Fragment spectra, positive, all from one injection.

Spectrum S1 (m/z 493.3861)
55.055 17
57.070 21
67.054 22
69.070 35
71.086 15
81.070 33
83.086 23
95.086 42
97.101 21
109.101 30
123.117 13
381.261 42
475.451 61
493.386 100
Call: Low-mass fragments fit 123.117 C9H15+, 109.101 C8H13+, 97.101 C7H13+, 95.086 C7H11+, 83.086 C6H11+, 81.070 C6H9+, 71.086 C5H11+, 69.070 C5H9+, 67.054 C5H7+, 57.070 C4H9+, 55.055 C4H7+. Retention time: 10.7 min.

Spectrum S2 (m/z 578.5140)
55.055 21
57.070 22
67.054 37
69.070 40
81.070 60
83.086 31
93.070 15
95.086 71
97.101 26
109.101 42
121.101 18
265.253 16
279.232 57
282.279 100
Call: Tentative composition C36H68NO4+. Confidence 0.81. Retention time: 10.8 min.
Annotated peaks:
- 55.055 C4H7+
- 57.070 C4H9+
- 67.054 C5H7+
- 69.070 C5H9+
- 81.070 C6H9+
- 83.086 C6H11+
- 93.070 C7H9+
- 95.086 C7H11+
- 97.101 C7H13+
- 109.101 C8H13+
- 265.253 C18H33O+
- 279.232 C18H31O2+
- 282.279 C18H36NO+

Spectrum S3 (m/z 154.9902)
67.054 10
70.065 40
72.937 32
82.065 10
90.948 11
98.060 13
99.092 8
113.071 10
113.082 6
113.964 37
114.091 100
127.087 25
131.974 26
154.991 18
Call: Probably not a sample metabolite as such: iron adduct ion, FeC4H7N2O+. A better scan would help confirm this. Confidence 0.93. Retention time: 10.8 min.

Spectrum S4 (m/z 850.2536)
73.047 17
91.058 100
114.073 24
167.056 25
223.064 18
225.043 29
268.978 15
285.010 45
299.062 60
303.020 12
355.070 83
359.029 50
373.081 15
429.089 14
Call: Reads as siloxane background ion. Confidence 0.95. Retention time: 11.0 min.

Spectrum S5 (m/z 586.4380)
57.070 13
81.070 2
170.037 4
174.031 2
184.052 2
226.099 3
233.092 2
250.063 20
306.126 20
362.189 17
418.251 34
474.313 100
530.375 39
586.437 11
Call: C36H61NO3P+; most likely C36H60NO3P as [M+H]+. No structure assigned. Likely class: Benzene and substituted derivatives. Confidence 0.81. Retention time: 11.0 min.
Annotated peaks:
- 57.070 C4H9+
- 250.063 C12H13NO3P+
- 306.126 C16H21NO3P+
- 362.189 C20H29NO3P+
- 418.251 C24H37NO3P+
- 474.313 C28H45NO3P+
- 530.375 C32H53NO3P+
- 586.437 C36H61NO3P+ (precursor)
Possible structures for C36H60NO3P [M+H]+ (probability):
- CCCCN(CCCC)P(=O)(Oc1ccc(C(C)(C)C)cc1C(C)(C)C)Oc1ccc(C(C)(C)C)cc1C(C)(C)C (in silico) (0.11)
- CC(C)(C)c1cc(C(C)(C)C)c(OP(N)(=O)Oc2c(C(C)(C)C)cc(C(C)(C)C)cc2C(C)(C)C)c(C(C)(C)C)c1 (in silico) (0.03)
- something else (0.86)

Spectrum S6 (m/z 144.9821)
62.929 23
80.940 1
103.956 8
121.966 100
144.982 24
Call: Reads as inorganic or metal-containing ion. Confidence 0.80. Retention time: 11.0 min.

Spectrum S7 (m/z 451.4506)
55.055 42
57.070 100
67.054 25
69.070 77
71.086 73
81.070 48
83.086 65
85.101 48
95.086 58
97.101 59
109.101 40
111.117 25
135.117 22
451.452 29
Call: Tentative composition C30H59O2+. Confidence 0.74. Retention time: 11.0 min.
Annotated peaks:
- 55.055 C4H7+
- 57.070 C4H9+
- 67.054 C5H7+
- 69.070 C5H9+
- 71.086 C5H11+
- 81.070 C6H9+
- 83.086 C6H11+
- 85.101 C6H13+
- 95.086 C7H11+
- 97.101 C7H13+
- 109.101 C8H13+
- 111.117 C8H15+
- 135.117 C10H15+
- 451.452 C30H59O2+ (precursor)
Possible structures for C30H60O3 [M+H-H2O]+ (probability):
- 23-hydroxytriacontanoic acid, CCCCCCCC(O)CCCCCCCCCCCCCCCCCCCCCC(=O)O (0.07)
- something else (0.93)

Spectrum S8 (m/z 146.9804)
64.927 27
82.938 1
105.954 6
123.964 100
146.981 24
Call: Probably not a sample metabolite as such: magnesium adduct ion, MgC2H4N2O2Cl+. Confidence 0.69. Retention time: 11.1 min.

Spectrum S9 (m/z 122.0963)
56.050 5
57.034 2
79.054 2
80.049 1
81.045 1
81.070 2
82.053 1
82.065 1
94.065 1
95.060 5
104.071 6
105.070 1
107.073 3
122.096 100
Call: C8H12N+; most likely C8H11N as [M+H]+. No structure assigned. Confidence 0.94. Retention time: 11.1 min.
Annotated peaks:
- 56.050 C3H6N+
- 79.054 C6H7+
- 80.049 C5H6N+
- 81.070 C6H9+
- 82.065 C5H8N+
- 94.065 C6H8N+
- 105.070 C8H9+
- 107.073 C7H9N+•
- 122.096 C8H12N+ (precursor)
Possible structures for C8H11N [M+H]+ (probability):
- 2,4,6-Trimethylpyridine, Cc1cc(C)nc(C)c1 (0.19)
- 5-Ethyl-2-methylpyridine, CCc1ccc(C)nc1 (0.04)
- something else (0.77)

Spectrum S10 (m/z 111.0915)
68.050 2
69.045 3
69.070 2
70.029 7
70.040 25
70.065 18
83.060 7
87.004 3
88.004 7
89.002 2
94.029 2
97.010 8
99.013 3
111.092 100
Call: Tentative composition C6H11N2+. Retention time: 11.2 min.

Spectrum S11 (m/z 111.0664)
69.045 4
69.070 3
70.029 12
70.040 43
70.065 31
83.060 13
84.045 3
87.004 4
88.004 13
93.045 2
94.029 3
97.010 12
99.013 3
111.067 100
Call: Tentative composition C4H7N4+. This spectrum alone may not be enough to confirm it. Retention time: 11.2 min.

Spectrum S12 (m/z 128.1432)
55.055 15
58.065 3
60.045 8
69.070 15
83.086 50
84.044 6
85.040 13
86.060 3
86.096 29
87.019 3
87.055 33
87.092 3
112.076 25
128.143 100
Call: C8H18N+; most likely C8H17N as [M+H]+. No structure assigned. Confidence 0.88. Retention time: 11.2 min.
Annotated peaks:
- 55.055 C4H7+
- 58.065 C3H8N+
- 69.070 C5H9+
- 83.086 C6H11+
- 86.096 C5H12N+
- 128.143 C8H18N+ (precursor)

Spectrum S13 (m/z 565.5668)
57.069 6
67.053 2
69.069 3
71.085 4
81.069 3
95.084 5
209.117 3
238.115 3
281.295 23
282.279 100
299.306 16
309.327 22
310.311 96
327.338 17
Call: [M+H]+ of C36H72N2O2; probably N-[2-(hexadecanoylamino)ethyl]octadecanamide, CCCCCCCCCCCCCCCCCC(=O)NCCNC(=O)CCCCCCCCCCCCCCC or a near isomer. Confidence 0.72. Retention time: 11.2 min.
Annotated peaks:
- 57.069 C4H9+
- 281.295 C18H37N2+
- 282.279 C18H36NO+
- 299.306 C18H39N2O+
- 309.327 C20H41N2+
- 310.311 C20H40NO+
- 327.338 C20H43N2O+
Possible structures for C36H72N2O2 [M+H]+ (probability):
- N-[2-(hexadecanoylamino)ethyl]octadecanamide, CCCCCCCCCCCCCCCCCC(=O)NCCNC(=O)CCCCCCCCCCCCCCC (0.72)
- something else (0.28)

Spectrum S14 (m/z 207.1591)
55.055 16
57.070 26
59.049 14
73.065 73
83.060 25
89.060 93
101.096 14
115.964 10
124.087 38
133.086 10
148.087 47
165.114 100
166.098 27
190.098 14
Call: The ion is C10H23O4+. Retention time: 11.3 min.

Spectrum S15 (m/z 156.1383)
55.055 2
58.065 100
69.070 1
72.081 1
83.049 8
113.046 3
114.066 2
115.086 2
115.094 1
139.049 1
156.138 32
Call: Likely Triacetonamine, CC1(C)CC(=O)CC(C)(C)N1 (C9H17NO, [M+H]+). Likely class: Piperidines. Confidence 0.85. Retention time: 11.3 min.
Annotated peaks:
- 58.065 C3H8N+
- 83.049 C5H7O+
- 156.138 C9H18NO+ (precursor)
Possible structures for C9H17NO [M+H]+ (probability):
- Triacetonamine, CC1(C)CC(=O)CC(C)(C)N1 (0.85)
- something else (0.15)

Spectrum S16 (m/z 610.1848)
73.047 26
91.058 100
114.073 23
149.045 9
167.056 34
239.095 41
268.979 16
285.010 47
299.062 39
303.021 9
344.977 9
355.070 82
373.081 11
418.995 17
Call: Reads as siloxane background ion. Confidence 0.95. Retention time: 11.3 min.

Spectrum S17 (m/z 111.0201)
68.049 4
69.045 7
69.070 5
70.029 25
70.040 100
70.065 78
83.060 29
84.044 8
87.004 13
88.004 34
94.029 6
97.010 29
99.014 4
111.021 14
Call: Unknown. Retention time: 11.4 min.

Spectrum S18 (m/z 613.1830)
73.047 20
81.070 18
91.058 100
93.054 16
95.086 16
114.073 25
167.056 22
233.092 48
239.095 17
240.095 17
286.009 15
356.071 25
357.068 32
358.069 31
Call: Low-mass fragments fit 95.086 C7H11+, 93.054 C3H9O3+, 81.070 C6H9+. Retention time: 11.4 min.

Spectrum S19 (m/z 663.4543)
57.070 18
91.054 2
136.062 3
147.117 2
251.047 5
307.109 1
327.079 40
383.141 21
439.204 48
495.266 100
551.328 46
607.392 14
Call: Candidate ion formulas, none certain: C42H64O4P+ 0.49. Neutral losses: C4H8 to 607.392. Low-mass fragments fit 57.070 C4H9+. Retention time: 11.4 min.

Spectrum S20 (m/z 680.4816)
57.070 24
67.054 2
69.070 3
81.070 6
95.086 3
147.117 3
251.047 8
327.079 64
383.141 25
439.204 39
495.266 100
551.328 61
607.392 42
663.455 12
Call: Tentative composition C42H67NO4P+. Likely class: Organic phosphoric acids and derivatives. Confidence 0.70. Retention time: 11.4 min.
Annotated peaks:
- 57.070 C4H9+
- 81.070 C6H9+
- 251.047 C12H12O4P+
- 383.141 C22H24O4P+
- 439.204 C26H32O4P+
- 495.266 C30H40O4P+
- 551.328 C34H48O4P+
- 607.392 C38H56O4P+
- 663.455 C42H64O4P+

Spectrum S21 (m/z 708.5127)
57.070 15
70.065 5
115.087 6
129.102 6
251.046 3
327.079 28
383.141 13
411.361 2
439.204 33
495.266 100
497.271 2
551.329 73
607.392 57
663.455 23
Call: Neutral losses: C2H7N to 663.455. Low-mass fragments fit 115.087 C5H11N2O+, 70.065 C4H8N+, 57.070 C4H9+. Retention time: 11.5 min.

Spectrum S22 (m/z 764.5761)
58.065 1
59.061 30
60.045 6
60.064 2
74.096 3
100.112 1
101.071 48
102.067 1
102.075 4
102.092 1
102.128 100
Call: Low-mass fragments fit 102.128 C6H16N+, 101.071 C4H9N2O+, 60.045 C2H6NO+, 59.061 C2H7N2+. Retention time: 11.5 min.

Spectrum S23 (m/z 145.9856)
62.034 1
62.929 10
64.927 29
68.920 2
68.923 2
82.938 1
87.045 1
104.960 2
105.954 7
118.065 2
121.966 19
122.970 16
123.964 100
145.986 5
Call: Reads as inorganic or metal-containing ion. Confidence 0.80. Retention time: 11.5 min.

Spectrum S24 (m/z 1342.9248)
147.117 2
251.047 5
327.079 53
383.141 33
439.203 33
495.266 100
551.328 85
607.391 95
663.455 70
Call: The ion is C84H130NO8P2+. This ion alone may not settle the call. Much of the strong signal is not assigned to this ion. Retention time: 11.5 min.

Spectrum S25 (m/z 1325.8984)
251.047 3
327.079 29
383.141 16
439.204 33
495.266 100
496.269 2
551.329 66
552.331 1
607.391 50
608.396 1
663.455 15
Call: Tentatively Tris(2,4-di-tert-butylphenyl)phosphate, CC(C)(C)c1ccc(OP(=O)(Oc2ccc(C(C)(C)C)cc2C(C)(C)C)Oc2ccc(C(C)(C)C)cc2C(C)(C)C)c(C(C)(C)C)c1 (C42H63O4P, [2M+H]+). Likely class: Organic phosphoric acids and derivatives. This ion alone may not settle the call. Confidence 0.57. Retention time: 11.5 min.
Annotated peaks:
- 327.079 C18H16O4P+
- 383.141 C22H24O4P+

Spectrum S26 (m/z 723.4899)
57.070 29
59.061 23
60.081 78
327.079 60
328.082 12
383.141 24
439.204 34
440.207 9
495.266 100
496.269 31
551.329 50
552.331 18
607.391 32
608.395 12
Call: Low-mass fragments fit 60.081 C3H10N+, 59.061 C2H7N2+, 57.070 C4H9+. Retention time: 11.5 min.

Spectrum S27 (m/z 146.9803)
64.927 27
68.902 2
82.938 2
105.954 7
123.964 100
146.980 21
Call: Probably not a sample metabolite as such: magnesium adduct ion, MgC2H4N2O2Cl+. Confidence 0.69. Retention time: 11.5 min.

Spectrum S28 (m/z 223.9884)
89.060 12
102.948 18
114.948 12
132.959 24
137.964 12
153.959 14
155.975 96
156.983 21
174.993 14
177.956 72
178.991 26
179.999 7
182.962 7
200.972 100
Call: Reads as inorganic or metal-containing ion. Confidence 0.80. Retention time: 11.5 min.

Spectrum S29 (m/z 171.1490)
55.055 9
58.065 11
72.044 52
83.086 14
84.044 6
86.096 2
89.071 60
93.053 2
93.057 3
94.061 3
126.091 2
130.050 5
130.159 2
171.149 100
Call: C9H19N2O+; most likely C9H18N2O as [M+H]+. No structure assigned. Confidence 0.87. Retention time: 11.6 min.
Annotated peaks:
- 55.055 C4H7+
- 58.065 C3H8N+
- 72.044 C3H6NO+
- 83.086 C6H11+
- 84.044 C4H6NO+
- 89.071 C3H9N2O+
- 171.149 C9H19N2O+ (precursor)
Possible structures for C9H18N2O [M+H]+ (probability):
- 3-Cyclohexyl-1,1-dimethylurea, CN(C)C(=O)NC1CCCCC1 (0.27)
- something else (0.73)

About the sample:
Source given for the study: community of bacterial strains
Acquired on: Q Exactive Plus
Method: Q Exactive Plus, C18, positive mode
Medium: marine broth
Setting: sponge inner cup
Extract: ethyl acetate
Material: bacterial culture ethyl acetate extract
Title: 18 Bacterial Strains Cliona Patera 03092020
